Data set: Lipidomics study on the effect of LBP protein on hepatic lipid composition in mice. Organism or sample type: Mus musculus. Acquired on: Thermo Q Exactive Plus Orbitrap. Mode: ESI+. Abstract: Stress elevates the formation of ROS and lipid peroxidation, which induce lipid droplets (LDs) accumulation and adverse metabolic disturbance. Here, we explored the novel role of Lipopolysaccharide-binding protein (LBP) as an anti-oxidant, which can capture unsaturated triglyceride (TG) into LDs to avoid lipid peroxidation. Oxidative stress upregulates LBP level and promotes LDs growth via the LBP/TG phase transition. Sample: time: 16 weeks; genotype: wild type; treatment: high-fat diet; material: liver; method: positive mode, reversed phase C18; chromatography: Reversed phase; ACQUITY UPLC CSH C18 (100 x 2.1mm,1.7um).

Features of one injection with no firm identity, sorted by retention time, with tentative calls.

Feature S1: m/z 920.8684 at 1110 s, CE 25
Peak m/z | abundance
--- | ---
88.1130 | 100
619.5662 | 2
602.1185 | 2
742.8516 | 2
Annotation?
Best ion formula, uncertain: C58H114NO6+.

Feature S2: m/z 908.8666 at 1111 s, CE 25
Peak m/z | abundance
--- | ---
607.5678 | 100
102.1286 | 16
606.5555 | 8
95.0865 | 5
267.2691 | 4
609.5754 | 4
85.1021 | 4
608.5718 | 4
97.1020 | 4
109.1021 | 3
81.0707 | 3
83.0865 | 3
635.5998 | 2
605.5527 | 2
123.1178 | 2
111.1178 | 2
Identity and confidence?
Composition C57H114NO6+; not identified further.

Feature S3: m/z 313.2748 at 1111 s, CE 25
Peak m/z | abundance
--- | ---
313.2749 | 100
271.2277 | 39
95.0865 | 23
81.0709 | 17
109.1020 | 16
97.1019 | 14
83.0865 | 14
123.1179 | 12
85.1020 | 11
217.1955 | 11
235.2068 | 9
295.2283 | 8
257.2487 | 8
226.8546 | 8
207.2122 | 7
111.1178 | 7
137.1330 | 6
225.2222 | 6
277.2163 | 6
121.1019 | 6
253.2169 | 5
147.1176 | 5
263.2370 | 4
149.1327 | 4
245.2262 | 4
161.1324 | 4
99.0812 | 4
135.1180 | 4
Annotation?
Composition C19H37O3+; not identified further. Possibly formed in the source.
Annotated peaks: 81.0709: C6H9+; 83.0865: C6H11+; 85.1020: C6H13+; 95.0865: C7H11+; 97.1019: C7H13+; 99.0812: C6H11O+; 109.1020: C8H13+; 111.1178: C8H15+; 121.1019: C9H13+; 123.1179: C9H15+; 135.1180: C10H15+; 137.1330: C10H17+; 147.1176: C11H15+; 207.2122: C15H27+; 225.2222: C15H29O+ loss of C4H8O2; 235.2068: C16H27O+ loss of C3H10O2; 257.2487: C16H33O2+ loss of C3H4O; 313.2749: C19H37O3+ (precursor)
